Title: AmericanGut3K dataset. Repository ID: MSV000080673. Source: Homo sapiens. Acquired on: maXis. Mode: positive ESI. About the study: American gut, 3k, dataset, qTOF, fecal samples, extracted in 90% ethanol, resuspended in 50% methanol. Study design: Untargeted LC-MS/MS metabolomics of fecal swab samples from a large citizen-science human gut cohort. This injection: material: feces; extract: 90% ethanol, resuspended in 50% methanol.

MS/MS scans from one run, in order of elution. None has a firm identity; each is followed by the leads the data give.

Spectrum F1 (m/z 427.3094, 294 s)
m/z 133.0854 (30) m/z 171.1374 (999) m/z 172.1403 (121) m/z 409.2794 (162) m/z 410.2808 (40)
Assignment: Formula candidates: C22H43N4O2S+ (score 0.24, explains 60%). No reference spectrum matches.

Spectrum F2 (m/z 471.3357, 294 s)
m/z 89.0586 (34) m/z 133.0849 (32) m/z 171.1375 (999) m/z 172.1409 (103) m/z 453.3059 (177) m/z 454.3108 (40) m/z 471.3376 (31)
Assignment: Formula candidates: C24H47N4O3S+ (score 0.12, explains 70%). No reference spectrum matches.

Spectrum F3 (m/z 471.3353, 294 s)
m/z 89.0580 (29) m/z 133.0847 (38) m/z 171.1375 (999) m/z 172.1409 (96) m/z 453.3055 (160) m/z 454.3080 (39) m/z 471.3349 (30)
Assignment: Formula candidates: C27H43N4O3+ (score 0.10, explains 65%). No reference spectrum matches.

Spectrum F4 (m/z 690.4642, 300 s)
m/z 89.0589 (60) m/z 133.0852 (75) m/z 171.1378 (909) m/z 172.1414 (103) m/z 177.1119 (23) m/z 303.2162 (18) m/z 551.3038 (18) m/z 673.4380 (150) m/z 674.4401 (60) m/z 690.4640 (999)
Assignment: Neutral losses: NH3 to 673.4380. Main product ions: 673.4380 C32H65O14+, 171.1378 C10H19O2+, 133.0852 C6H13O3+, 89.0589 C4H9O2+. [M+NH4]+ of C32H64O14, probably CCCCCCCC(=O)OCCOCCOCCOCCOCCOCCOCCOCCOCCOCCOCCOCCO. Class: Fatty Acyls.
Structure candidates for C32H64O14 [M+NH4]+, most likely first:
CCCCCCCC(=O)OCCOCCOCCOCCOCCOCCOCCOCCOCCOCCOCCOCCO 78%
something else 22%

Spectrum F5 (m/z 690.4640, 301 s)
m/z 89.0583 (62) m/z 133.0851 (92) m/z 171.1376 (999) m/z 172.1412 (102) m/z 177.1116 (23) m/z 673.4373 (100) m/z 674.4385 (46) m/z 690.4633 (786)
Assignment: Neutral losses: NH3 to 673.4373. [M+NH4]+ of C32H64O14, probably CCCCCCCC(=O)OCCOCCOCCOCCOCCOCCOCCOCCOCCOCCOCCOCCO.
Structure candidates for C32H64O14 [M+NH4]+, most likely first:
CCCCCCCC(=O)OCCOCCOCCOCCOCCOCCOCCOCCOCCOCCOCCOCCO 78%
something else 22%

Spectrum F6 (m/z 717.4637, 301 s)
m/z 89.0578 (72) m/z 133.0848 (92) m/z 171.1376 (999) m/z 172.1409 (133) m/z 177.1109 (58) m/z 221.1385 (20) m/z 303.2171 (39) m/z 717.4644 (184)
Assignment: [M+H]+ of C34H68O15, probably CCCCCCCC(=O)OCCOCCOCCOCCOCCOCCOCCOCCOCCOCCOCCOCCOCCO.
Structure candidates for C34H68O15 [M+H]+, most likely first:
CCCCCCCC(=O)OCCOCCOCCOCCOCCOCCOCCOCCOCCOCCOCCOCCOCCO 75%
something else 25%

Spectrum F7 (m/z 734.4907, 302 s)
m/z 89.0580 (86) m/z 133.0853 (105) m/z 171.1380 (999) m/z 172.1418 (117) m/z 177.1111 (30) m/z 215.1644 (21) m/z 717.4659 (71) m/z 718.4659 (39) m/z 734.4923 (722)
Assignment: [M+NH4]+ of C34H68O15, probably CCCCCCCC(=O)OCCOCCOCCOCCOCCOCCOCCOCCOCCOCCOCCOCCOCCO. Class: Fatty Acyls.
Structure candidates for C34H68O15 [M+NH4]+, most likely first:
CCCCCCCC(=O)OCCOCCOCCOCCOCCOCCOCCOCCOCCOCCOCCOCCOCCO 74%
CCCCC(CC)C(=O)OCCOCCOCCOCCOCCOCCOCCOCCOCCOCCOCCOCCOCCO 4%
something else 22%

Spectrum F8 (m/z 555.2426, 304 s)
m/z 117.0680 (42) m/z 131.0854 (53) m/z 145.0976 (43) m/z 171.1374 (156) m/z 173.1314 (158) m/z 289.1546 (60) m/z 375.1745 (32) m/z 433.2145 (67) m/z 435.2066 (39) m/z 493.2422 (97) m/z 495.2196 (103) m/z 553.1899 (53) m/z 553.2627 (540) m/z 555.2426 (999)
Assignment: Neutral losses: C2H4O2 to 495.2196. Tentative composition C25H40NaO12+. Another ion of the same compound would help confirm this.

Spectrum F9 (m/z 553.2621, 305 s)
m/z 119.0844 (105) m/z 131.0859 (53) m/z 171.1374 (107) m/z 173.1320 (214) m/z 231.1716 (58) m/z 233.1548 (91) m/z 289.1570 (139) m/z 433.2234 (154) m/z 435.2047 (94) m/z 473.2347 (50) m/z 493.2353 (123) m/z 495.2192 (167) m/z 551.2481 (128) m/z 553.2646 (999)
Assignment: Tentative composition C26H42NaO11+.

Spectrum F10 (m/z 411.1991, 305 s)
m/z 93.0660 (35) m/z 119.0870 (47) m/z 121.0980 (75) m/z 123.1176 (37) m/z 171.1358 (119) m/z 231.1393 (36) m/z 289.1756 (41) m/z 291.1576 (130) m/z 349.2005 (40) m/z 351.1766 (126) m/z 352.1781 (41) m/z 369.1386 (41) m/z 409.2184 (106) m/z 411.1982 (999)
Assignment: Neutral losses: C2H4O2 to 351.1766. Tentative composition C19H32NaO8+. This scan alone may not settle the call.

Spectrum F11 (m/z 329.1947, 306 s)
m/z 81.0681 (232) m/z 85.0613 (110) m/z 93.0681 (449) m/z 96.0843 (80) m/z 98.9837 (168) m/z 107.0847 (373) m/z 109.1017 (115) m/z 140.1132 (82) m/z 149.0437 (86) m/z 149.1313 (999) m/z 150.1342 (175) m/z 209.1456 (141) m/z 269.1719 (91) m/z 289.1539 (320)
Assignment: Neutral losses: C6H12O6 to 149.1313. Tentative composition C17H29O6+.

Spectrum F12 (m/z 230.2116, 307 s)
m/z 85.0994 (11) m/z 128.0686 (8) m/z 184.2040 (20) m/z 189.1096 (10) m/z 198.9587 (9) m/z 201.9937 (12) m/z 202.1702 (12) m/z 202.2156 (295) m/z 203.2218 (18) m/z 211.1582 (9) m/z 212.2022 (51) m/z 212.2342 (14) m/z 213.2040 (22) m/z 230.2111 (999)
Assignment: Neutral losses: CO to 202.2156. Ion C13H28NO2+, likely [M+H]+ of C13H27NO2; structure open. This scan alone may not settle the call.

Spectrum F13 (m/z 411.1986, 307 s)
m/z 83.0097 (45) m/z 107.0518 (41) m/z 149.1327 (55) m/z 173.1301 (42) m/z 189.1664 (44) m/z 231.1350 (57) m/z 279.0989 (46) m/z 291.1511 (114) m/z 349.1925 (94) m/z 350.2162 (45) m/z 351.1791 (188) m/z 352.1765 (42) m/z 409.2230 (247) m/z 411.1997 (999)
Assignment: Neutral losses: C6H12O6 to 231.1350. Tentative composition C19H32NaO8+.

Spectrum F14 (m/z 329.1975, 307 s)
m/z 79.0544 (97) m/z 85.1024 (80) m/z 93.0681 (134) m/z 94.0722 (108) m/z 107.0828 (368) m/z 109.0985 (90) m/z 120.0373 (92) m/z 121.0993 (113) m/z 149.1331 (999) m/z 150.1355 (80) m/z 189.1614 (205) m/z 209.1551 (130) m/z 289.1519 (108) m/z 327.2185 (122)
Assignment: Neutral losses: C6H12O6 to 149.1331. The ion is C17H29O6+. This scan alone may not settle the call.

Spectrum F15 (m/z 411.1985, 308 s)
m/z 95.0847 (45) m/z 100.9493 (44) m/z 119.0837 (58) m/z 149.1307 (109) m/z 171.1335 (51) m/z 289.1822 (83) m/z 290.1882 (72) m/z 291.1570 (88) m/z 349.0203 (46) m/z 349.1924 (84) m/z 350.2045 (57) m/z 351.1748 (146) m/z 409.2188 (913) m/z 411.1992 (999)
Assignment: The ion is C19H32NaO8+. This scan alone may not settle the call.

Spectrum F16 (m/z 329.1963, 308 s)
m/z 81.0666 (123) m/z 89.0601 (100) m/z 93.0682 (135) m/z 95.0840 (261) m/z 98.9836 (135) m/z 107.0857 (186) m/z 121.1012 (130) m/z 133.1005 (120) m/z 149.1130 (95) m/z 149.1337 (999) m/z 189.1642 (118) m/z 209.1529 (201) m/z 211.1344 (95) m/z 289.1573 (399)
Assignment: Neutral losses: C6H12O6 to 149.1337. Tentative composition C17H29O6+. This scan alone may not settle the call.

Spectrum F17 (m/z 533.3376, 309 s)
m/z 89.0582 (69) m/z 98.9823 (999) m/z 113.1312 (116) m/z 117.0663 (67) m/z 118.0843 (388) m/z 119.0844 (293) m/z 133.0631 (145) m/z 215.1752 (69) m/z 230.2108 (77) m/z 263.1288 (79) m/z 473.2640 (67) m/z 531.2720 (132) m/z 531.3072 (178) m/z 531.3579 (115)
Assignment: Tentative composition C24H55O8P2+. This scan alone may not settle the call. Some main peaks are unassigned, so the spectrum may be mixed.

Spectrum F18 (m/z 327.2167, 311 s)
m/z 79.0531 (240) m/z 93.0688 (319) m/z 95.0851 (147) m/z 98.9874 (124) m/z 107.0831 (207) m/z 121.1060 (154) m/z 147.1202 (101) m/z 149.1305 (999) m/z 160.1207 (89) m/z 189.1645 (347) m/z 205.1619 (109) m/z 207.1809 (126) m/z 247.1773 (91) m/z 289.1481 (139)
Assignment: Tentative composition C18H31O5+. Some main peaks are unassigned, so the spectrum may be mixed.

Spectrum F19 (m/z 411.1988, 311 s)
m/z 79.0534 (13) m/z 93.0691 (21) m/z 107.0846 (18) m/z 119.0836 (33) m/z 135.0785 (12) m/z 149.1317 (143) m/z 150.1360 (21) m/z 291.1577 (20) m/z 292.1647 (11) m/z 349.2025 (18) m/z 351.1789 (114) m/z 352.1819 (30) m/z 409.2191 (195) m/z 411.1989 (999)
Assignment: Neutral losses: C2H4O2 to 351.1789. Ion C19H32NaO8+, likely [M+Na]+ of C19H32O8; structure open.

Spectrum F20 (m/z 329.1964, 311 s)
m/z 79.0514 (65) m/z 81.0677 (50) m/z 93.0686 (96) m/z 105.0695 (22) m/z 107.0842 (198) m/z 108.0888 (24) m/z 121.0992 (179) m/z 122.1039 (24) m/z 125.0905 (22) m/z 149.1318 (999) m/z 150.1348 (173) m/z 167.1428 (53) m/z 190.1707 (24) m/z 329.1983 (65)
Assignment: Neutral losses: C6H12O6 to 149.1318. Ion C17H29O6+, likely [M+H]+ of C17H28O6; structure open. This scan alone may not settle the call.

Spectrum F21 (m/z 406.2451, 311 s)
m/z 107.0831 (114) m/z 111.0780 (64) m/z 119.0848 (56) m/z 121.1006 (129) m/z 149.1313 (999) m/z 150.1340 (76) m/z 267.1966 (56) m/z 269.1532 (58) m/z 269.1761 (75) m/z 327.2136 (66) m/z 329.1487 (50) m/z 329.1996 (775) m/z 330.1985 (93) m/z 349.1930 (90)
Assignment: Tentative composition C19H36NO8+. This scan alone may not settle the call.

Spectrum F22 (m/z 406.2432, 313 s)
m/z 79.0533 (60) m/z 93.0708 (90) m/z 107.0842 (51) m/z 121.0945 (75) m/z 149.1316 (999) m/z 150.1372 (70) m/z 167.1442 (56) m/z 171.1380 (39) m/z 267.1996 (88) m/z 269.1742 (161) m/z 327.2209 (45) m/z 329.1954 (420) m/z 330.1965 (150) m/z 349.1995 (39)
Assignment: Tentative composition C19H36NO8+. This scan alone may not settle the call.

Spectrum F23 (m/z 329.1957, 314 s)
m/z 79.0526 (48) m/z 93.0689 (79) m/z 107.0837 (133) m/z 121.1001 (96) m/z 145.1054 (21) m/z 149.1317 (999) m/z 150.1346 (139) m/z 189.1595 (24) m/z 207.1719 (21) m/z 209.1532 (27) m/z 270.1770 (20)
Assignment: Neutral losses: C6H12O6 to 149.1317. Ion C17H29O6+, likely [M+H]+ of C17H28O6; structure open. This scan alone may not settle the call.

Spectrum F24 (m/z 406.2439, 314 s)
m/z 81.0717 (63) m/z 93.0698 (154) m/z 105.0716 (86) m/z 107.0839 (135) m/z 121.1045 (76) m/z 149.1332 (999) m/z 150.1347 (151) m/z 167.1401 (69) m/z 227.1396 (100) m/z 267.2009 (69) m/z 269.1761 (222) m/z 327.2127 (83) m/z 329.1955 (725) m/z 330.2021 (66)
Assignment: Tentative composition C19H36NO8+. This scan alone may not settle the call.

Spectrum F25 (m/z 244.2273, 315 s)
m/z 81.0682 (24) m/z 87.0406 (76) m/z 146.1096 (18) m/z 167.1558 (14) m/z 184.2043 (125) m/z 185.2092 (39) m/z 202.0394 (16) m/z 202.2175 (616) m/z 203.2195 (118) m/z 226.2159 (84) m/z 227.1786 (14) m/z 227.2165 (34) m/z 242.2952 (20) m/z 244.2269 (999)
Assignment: Neutral losses: H2O to 226.2159, C2H2O to 202.2175. The ion is C14H30NO2+. This scan alone may not settle the call.

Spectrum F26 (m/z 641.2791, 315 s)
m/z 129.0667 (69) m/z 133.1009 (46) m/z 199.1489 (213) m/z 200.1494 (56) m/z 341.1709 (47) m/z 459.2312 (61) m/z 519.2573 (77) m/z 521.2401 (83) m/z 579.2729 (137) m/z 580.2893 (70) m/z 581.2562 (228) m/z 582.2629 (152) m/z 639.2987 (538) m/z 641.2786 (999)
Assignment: Neutral losses: C2H4O2 to 581.2562. Low-mass fragments fit 133.1009 C10H13+. No confident formula. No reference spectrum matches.

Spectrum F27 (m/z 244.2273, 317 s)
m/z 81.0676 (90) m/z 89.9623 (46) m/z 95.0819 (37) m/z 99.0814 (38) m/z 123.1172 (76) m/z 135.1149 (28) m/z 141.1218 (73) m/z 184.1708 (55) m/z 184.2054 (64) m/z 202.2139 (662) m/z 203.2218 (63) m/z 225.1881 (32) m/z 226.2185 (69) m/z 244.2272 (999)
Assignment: The ion is C14H30NO2+. This scan alone may not settle the call.

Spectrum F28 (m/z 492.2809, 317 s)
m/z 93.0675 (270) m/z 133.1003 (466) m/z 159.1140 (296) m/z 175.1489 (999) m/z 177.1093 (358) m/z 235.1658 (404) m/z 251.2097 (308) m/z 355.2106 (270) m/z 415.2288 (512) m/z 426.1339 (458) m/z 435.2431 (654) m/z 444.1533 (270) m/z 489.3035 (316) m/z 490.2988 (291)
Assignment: The ion is C23H42NO10+. This scan alone may not settle the call. Some main peaks are unassigned, so the spectrum may be mixed.

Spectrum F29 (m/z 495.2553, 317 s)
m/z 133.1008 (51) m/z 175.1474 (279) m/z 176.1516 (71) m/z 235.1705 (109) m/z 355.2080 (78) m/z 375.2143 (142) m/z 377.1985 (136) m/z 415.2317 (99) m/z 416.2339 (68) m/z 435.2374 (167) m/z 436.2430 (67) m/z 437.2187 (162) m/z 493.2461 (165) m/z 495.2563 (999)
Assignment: Tentative composition C24H40NaO9+. This scan alone may not settle the call.
